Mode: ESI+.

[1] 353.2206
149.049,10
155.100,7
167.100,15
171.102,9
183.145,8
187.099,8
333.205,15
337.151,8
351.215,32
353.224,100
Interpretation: Not annotated. Observed at 266 s.

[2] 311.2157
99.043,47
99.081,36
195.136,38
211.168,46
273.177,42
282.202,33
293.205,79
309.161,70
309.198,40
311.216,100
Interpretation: Precursor loses H2O to 293.205. By mass alone: 99.081 C6H11O+. Observed at 266 s.

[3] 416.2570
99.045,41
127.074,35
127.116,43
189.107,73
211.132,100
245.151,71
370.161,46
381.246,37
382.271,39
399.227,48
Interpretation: Precursor loses H2S to 382.271. By mass alone: 99.045 C5H7O2+. Formula candidates: C20H38N3O4S+ (score 0.29, explains 67%). Observed at 276 s.

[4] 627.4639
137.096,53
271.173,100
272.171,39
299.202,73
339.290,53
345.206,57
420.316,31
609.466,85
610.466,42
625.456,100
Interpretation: Unassigned. Observed at 518 s.

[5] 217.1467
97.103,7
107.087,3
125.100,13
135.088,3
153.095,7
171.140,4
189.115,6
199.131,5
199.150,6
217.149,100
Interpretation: Precursor loses C2H4 to 189.115, CH2O2 to 171.140. Observed at 258 s.

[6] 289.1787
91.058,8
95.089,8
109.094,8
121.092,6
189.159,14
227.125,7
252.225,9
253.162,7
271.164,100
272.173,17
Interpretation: Best ion formula, uncertain: C16H26NaO3+. This ion alone may not settle the call. Observed at 268 s.

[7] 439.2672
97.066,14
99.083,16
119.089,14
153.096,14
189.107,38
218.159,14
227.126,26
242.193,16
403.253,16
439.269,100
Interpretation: By mass alone: 97.066 C6H9O+. Observed at 290 s.

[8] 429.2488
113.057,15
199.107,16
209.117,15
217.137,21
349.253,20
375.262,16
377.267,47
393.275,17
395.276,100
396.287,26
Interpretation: Precursor loses HCl to 393.275. Observed at 272 s.

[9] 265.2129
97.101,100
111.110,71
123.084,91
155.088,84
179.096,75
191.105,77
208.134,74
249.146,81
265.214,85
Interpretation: Composition C15H30NaO2+; not identified further. This ion alone may not settle the call. Observed at 482 s.

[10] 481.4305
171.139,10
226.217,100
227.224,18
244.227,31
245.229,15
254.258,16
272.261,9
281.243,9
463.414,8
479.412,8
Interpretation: By mass alone: 171.139 C10H19O2+. Observed at 556 s.

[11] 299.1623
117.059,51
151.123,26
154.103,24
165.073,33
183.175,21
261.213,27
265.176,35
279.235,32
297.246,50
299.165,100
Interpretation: Best ion formula, uncertain: C19H23O3+. A better scan would help confirm this. Much of the strong signal is not assigned to this ion. Observed at 313 s.

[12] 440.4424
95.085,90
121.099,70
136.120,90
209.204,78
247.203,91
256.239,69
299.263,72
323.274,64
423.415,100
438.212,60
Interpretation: Best ion formula, uncertain: C28H58NO2+. A better scan would help confirm this. Observed at 584 s.

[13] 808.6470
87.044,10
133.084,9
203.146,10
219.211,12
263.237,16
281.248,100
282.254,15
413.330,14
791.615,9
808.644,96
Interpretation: By mass alone: 87.044 C4H7O2+. Observed at 562 s.

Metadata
Species: Homo sapiens
Instrument: maXis
Preparation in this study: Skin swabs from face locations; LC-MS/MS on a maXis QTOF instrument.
Time: day 1, 4 hours after first use
Treatment: Colgate facial cleanser
Material: facial skin swab
Project: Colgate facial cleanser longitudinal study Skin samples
